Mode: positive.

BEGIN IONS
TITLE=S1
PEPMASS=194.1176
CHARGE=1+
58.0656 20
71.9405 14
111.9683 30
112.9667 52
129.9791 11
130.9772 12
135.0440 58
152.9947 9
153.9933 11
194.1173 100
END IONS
Tentatively (4-carboxyphenyl)methyl-trimethylazanium, C[N+](C)(C)Cc1ccc(C(=O)O)cc1 (C11H16NO2, [M]+). Observed at 8.9 min.

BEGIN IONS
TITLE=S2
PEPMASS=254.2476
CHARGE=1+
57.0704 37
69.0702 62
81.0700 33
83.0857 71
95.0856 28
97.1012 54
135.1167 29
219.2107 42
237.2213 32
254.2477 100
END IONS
C16H32NO+; most likely C16H31NO as [M+H]+. No structure assigned. Class: Fatty Acyls. Observed at 9.0 min.

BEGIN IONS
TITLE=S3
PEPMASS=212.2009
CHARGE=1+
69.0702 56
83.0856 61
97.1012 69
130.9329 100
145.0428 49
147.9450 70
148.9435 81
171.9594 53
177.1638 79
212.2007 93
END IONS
Ion formula C13H26NO+; adduct and structure open. This scan alone may not settle the call. Observed at 9.0 min.

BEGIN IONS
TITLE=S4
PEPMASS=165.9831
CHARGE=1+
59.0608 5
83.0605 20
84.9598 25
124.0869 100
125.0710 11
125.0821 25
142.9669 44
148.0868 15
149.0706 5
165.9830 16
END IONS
Unknown. Observed at 8.9 min.

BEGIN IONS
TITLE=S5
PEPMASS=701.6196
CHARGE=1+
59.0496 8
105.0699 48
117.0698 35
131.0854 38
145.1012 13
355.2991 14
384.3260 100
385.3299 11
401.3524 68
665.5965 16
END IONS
[M+H]+ of C44H80N2O4; a weak lead is CCCCCCC(O)CCCCCCCCCCC(=O)NCc1cccc(CNC(=O)CCCCCCCCCCC(O)CCCCCC)c1 or something close to it. Observed at 8.9 min.
Candidates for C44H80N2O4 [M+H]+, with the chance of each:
- CCCCCCC(O)CCCCCCCCCCC(=O)NCc1cccc(CNC(=O)CCCCCCCCCCC(O)CCCCCC)c1 (52%)
- not listed (48%)

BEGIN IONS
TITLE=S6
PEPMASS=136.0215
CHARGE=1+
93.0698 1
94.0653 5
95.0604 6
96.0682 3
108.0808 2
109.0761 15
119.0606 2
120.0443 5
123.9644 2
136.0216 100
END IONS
Tentative composition C7H6NS+. The call may need more than this one scan. Observed at 8.9 min.

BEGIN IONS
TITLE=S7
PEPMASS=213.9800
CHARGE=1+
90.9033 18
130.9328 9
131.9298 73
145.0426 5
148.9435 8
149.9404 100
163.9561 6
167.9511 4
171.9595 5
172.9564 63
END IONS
Reads as inorganic or metal-containing ion. Observed at 8.9 min.

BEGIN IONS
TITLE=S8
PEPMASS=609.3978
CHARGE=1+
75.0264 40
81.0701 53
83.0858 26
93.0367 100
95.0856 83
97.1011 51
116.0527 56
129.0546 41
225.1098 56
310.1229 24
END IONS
C32H58NaO9+; most likely C32H58O9 as [M+Na]+. No structure assigned. Another ion of the same compound would help confirm this. Observed at 8.9 min.

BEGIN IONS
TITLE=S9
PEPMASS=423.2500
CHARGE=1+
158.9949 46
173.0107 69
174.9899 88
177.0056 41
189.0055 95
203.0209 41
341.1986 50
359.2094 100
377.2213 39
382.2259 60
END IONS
No confident match or formula. Observed at 8.9 min.

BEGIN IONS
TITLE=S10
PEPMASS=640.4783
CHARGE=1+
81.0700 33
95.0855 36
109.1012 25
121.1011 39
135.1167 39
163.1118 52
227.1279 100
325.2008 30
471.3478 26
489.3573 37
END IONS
Tentative composition C36H66NO8+. Observed at 8.9 min.

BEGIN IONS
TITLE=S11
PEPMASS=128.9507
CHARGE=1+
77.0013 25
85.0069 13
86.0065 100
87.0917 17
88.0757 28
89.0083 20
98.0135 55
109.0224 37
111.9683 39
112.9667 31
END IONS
Unassigned. Observed at 8.9 min.

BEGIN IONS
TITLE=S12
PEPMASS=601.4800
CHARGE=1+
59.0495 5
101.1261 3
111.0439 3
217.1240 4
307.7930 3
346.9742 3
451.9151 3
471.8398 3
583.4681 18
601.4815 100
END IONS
C36H66NaO5+; most likely C36H66O5 as [M+Na]+. No structure assigned. This scan alone may not settle the call. Observed at 9.1 min.
Candidates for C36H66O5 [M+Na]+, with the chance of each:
- CCCCCC=CCCC(CCCCCCCC(=O)O)OC(CCC=CCCCCC)CCCCCCCC(=O)O (6%)
- CCCCCCCCCCCCCC(O)C1CCC(C(O)CCCCCCCCCCCCC2=CC(C)OC2=O)O1 (in silico) (4%)
- not listed (90%)

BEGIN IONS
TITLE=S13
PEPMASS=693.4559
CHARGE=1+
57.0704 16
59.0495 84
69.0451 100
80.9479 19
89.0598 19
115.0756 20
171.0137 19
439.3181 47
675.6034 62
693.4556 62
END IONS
Ion formula C37H66NaO10+; adduct and structure open. Another ion of the same compound would help confirm this. Observed at 8.9 min.

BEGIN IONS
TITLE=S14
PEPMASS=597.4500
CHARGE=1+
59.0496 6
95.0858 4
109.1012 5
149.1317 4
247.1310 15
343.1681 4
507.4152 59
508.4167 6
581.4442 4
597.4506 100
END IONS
Fragments with one fitting formula: 109.1012 C8H13+, 95.0858 C7H11+, 59.0496 C3H7O+. Observed at 8.9 min.

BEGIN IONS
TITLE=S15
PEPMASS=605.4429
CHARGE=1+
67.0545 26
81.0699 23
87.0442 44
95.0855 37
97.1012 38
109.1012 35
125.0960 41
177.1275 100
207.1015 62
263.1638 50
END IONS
Tentative formulas, best first: C36H61O7+ 0.78. If right, neutral C36H60O7, [M+H]+. Fragments with one fitting formula: 125.0960 C8H13O+, 97.1012 C7H13+, 87.0442 C4H7O2+. Observed at 8.9 min.

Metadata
Organism: Mus musculus
MS platform: Q Exactive
Preparation in this study: Serum extracted with methanol-water (4:1), with sulfonamide internal standards; reverse-phase C18 LC, Q Exactive, positive electrospray.
Material: serum
Strain: C57BL/6N
Method: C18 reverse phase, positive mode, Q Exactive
Extract: methanol-water (4:1)
Treatment: sleep deprivation
Study: ONR Primary - plasma
Tags: sleep, GNPS, plasma, metabolomics
Accession: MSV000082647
